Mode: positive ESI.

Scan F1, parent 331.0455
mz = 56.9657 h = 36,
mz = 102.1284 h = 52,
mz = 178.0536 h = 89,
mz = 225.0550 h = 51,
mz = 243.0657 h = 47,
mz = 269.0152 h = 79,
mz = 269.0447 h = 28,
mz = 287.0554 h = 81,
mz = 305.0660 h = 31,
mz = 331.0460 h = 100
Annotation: By mass alone: 102.1284 C6H16N+. Eluted at 40 s.

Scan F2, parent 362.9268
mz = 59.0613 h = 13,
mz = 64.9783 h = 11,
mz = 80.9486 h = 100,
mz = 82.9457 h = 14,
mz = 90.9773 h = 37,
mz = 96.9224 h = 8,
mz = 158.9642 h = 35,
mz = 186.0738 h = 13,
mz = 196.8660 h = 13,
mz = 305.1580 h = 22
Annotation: Reads as inorganic or metal-containing ion. A better scan would help confirm this. Eluted at 43 s.

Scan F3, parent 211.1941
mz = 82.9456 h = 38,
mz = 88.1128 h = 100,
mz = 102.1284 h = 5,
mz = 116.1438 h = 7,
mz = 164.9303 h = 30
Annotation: By mass alone: 116.1438 C7H18N+, 88.1128 C5H14N+. Eluted at 40 s.

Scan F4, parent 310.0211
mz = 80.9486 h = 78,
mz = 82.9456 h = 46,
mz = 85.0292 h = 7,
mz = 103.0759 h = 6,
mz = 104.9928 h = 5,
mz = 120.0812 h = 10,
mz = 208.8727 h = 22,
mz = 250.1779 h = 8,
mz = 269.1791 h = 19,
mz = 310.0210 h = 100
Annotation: By mass alone: 103.0759 C5H11O2+, 85.0292 C4H5O2+. Eluted at 47 s.

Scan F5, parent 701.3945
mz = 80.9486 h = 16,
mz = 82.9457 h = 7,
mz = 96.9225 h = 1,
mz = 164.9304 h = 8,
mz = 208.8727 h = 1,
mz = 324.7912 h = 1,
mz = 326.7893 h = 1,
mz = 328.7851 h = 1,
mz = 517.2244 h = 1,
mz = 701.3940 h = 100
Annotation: Best ion formula, uncertain: C30H62NaO16+. This ion alone may not settle the call. Eluted at 44 s.

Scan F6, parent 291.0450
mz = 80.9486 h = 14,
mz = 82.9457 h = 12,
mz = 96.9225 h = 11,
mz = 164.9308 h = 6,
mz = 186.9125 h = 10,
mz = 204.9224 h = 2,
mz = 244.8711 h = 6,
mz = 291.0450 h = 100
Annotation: Reads as inorganic or metal-containing ion. Eluted at 41 s.

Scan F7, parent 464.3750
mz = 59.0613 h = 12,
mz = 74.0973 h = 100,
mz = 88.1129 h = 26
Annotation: Best ion formula, uncertain: C28H50NO4+. A better scan would help confirm this. Eluted at 20 s.

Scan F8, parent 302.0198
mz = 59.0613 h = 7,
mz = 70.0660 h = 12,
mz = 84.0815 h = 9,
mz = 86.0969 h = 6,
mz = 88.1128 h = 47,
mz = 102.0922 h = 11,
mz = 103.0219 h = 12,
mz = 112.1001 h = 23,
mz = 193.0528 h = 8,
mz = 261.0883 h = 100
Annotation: By mass alone: 88.1128 C5H14N+, 86.0969 C5H12N+, 84.0815 C5H10N+, 70.0660 C4H8N+, 59.0613 C2H7N2+. Eluted at 40 s.

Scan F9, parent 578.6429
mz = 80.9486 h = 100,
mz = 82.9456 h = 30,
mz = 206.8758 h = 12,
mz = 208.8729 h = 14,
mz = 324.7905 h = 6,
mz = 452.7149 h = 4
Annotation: Reads as inorganic or metal-containing ion. Eluted at 44 s.

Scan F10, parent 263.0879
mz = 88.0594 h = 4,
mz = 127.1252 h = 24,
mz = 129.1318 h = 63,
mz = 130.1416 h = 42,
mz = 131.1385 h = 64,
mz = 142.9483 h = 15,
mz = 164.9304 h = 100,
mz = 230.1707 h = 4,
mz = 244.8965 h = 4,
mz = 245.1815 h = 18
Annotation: Ion formula C9H15N2O7+; adduct and structure open. A better scan would help confirm this. Much of the strong signal is not assigned to this ion. Eluted at 40 s.

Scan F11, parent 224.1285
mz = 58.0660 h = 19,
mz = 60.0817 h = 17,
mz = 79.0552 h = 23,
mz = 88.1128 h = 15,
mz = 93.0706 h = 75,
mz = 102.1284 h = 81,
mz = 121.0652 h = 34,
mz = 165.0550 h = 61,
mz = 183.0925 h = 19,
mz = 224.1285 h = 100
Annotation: Losses from the precursor: C3H9N to 165.0550. Ion formula C12H18NO3+; adduct and structure open. Eluted at 27 s.

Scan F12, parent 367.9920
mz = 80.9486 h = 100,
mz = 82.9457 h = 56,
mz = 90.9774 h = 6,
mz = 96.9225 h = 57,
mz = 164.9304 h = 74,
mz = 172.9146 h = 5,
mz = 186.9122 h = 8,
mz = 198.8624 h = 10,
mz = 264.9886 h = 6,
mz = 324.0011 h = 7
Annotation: Reads as inorganic or metal-containing ion. Eluted at 43 s.

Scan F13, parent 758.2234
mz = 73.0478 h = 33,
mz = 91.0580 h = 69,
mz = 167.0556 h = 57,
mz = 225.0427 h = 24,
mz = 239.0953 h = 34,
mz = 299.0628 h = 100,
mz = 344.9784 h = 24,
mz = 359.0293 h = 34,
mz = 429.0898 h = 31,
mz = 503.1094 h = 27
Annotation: Reads as siloxane background ion. Eluted at 17 s.

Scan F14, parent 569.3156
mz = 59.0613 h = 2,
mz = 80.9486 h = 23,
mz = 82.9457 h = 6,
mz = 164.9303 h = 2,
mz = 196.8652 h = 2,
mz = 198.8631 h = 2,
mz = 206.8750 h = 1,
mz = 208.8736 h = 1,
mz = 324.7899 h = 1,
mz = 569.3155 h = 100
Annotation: Best ion formula, uncertain: C24H50NaO13+. This ion alone may not settle the call. Eluted at 45 s.

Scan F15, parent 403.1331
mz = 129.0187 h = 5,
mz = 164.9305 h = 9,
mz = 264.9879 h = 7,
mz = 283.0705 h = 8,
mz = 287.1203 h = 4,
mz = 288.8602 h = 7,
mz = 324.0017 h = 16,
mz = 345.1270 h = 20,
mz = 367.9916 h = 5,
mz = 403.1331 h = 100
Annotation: Ion formula C14H24N2NaO10+; adduct and structure open. Eluted at 40 s.

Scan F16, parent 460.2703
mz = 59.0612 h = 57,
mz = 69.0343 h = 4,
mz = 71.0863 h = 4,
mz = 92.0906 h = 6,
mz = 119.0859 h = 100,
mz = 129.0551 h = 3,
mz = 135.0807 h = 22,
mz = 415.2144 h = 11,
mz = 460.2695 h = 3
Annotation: Losses from the precursor: C2H7N to 415.2144. By mass alone: 119.0859 C9H11+, 59.0612 C2H7N2+. Eluted at 17 s.

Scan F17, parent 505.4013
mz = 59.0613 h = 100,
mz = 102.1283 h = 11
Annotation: Best ion formula, uncertain: C30H53N2O4+. This ion alone may not settle the call. Eluted at 19 s.

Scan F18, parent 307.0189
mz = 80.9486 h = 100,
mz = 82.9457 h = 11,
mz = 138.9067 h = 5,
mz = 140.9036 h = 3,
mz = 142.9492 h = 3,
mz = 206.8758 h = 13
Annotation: Reads as inorganic or metal-containing ion. Eluted at 43 s.

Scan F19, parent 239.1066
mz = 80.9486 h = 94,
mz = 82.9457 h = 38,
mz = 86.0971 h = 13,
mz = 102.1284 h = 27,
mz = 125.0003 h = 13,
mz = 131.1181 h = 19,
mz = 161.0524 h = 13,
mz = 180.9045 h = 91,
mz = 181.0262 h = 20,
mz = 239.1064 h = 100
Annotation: Best ion formula, uncertain: C8H19N2O4S+. The call may need more than this one scan. Much of the strong signal is not assigned to this ion. Eluted at 42 s.

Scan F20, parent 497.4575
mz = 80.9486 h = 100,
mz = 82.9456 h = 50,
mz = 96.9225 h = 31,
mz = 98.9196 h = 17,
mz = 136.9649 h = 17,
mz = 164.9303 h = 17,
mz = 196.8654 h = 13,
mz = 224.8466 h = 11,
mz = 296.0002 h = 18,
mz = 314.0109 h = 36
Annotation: Ion formula C31H61O4+; adduct and structure open. A better scan would help confirm this. Much of the strong signal is not assigned to this ion. Eluted at 43 s.

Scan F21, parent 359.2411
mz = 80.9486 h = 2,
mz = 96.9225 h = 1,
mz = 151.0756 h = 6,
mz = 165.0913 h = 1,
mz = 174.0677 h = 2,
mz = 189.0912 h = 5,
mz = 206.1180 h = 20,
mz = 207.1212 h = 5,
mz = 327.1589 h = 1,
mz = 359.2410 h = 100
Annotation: Ion formula C17H36NaO6+; adduct and structure open. This ion alone may not settle the call. Eluted at 44 s.

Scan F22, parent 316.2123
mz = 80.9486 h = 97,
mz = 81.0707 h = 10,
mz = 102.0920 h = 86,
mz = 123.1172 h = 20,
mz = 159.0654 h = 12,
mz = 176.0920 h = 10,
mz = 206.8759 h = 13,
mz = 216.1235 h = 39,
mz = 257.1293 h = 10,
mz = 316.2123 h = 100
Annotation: Best ion formula, uncertain: C16H30NO5+. Eluted at 45 s.
Possible structures for C16H29NO5 [M+H]+ (probability): COC(=O)CCC(=O)OCCN1C(C)(C)CC(O)CC1(C)C (0.14); C=C(CC(=O)OC)OOCCN1C(C)(C)CC(O)CC1(C)C (0.10); CC1(C)CC(O)CC(C)(C)N1CCOC(=O)CCCC(=O)O (in silico) (0.05); something else (0.71)

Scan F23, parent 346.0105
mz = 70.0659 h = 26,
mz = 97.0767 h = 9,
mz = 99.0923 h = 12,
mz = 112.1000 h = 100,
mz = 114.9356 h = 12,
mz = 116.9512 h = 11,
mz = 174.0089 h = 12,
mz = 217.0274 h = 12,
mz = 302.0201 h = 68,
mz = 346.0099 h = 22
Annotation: By mass alone: 99.0923 C5H11N2+, 97.0767 C5H9N2+, 70.0659 C4H8N+. Often a marker: 70.0659 (proline immonium); isomers are possible. Eluted at 39 s.

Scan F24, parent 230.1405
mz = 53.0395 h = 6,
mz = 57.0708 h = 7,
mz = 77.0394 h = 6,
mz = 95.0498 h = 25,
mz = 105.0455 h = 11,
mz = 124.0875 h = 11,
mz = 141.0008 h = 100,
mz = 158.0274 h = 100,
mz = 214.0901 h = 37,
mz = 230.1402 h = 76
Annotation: Best ion formula, uncertain: C12H16N5+. The call may need more than this one scan. Much of the strong signal is not assigned to this ion. Eluted at 17 s.

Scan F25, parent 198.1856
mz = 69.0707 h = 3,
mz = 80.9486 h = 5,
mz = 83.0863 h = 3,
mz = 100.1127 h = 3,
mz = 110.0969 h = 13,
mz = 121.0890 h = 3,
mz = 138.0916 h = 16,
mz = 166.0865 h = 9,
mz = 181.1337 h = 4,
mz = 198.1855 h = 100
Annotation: Best ion formula, uncertain: C12H24NO+. Eluted at 47 s.

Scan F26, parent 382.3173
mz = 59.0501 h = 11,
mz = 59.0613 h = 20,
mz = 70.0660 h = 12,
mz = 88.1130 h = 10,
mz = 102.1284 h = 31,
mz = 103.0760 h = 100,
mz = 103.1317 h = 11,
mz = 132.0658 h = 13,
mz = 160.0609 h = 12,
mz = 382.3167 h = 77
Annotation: By mass alone: 132.0658 C5H10NO3+, 103.0760 C5H11O2+, 102.1284 C6H16N+, 70.0660 C4H8N+, 59.0613 C2H7N2+. Eluted at 38 s.

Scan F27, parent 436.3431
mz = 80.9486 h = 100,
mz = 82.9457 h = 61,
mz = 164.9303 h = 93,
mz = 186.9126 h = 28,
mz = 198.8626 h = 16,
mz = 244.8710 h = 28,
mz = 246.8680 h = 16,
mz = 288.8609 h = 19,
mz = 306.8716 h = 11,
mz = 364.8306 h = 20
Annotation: Ion formula C26H46NO4+; adduct and structure open. A better scan would help confirm this. Much of the strong signal is not assigned to this ion. Eluted at 41 s.

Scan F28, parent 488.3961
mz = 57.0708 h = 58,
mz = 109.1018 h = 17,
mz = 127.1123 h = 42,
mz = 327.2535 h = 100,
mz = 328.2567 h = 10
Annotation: Best ion formula, uncertain: C27H54NO6+. Eluted at 24 s.

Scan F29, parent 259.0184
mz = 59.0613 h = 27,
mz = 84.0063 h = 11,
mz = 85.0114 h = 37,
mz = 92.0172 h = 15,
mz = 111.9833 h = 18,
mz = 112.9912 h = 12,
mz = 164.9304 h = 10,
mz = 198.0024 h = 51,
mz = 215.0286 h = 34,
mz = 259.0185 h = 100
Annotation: Losses from the precursor: CO2 to 215.0286. Ion C7H12N2NaO3S2+, likely [M+Na]+ of C7H12N2O3S2; structure open. Eluted at 47 s.
Possible structures for C7H12N2O3S2 [M+Na]+ (probability): NC(=O)CSSCC=CCOC(N)=O (in silico) (0.12); something else (0.88)

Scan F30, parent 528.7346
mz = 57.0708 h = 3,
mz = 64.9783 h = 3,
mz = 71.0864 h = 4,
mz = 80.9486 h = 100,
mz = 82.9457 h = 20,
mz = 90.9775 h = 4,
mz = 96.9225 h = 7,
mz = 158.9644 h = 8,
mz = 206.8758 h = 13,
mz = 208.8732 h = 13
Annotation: Reads as inorganic or metal-containing ion. Eluted at 45 s.

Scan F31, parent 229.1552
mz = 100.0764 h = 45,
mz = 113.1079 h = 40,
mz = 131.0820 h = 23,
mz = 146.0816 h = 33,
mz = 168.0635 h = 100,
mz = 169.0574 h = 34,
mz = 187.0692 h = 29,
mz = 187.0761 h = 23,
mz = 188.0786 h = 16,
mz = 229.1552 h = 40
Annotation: Best ion formula, uncertain: C11H21N2O3+. A better scan would help confirm this. Eluted at 42 s.

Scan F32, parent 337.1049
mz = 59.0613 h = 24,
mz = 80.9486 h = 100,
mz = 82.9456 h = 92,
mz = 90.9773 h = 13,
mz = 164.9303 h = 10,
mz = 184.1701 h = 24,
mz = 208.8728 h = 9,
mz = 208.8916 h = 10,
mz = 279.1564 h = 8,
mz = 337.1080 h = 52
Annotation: Best ion formula, uncertain: C18H18NaO5+. The call may need more than this one scan. Eluted at 48 s.

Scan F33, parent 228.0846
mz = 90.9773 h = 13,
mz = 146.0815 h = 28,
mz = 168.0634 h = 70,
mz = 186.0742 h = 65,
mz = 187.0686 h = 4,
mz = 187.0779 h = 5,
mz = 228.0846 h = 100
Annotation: Losses from the precursor: C2H2O to 186.0742, C2H4O2 to 168.0634. By mass alone: 146.0815 C6H12NO3+. Eluted at 45 s.

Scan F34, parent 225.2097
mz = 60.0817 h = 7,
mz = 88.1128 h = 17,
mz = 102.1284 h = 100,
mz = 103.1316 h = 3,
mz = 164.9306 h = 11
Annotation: By mass alone: 102.1284 C6H16N+, 88.1128 C5H14N+, 60.0817 C3H10N+. Eluted at 40 s.

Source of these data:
Source: Homo sapiens
Sample: extract: chloroform/methanol (2:1); method: positive mode (ESI+); material: plasma
Data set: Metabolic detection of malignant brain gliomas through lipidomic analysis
Tags: Malignant brain gliomas, Lipidomics
